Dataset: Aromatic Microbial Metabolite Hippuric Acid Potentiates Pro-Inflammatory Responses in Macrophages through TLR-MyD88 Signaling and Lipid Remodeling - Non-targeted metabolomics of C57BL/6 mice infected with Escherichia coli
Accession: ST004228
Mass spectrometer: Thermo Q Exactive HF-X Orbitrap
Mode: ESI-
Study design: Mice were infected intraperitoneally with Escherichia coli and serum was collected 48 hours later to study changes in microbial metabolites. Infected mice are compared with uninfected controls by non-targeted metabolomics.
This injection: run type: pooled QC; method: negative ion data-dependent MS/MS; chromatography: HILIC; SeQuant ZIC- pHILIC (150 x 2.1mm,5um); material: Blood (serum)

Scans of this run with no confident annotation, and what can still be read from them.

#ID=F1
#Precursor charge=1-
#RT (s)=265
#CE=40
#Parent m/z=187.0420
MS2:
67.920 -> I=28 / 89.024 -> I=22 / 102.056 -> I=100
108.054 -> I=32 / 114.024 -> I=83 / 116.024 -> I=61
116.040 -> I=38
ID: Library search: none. Formula: undetermined.

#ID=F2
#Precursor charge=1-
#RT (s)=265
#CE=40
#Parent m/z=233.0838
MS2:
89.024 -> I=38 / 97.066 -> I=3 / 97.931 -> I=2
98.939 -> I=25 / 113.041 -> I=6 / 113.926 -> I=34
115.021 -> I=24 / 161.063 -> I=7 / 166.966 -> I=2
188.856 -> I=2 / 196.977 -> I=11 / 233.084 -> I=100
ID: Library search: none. Formula: undetermined.

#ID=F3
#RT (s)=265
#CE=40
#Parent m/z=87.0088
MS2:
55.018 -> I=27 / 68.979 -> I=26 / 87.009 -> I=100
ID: Composition C3H3O3-; not identified further. May be an in-source fragment. The spectrum may be mixed.
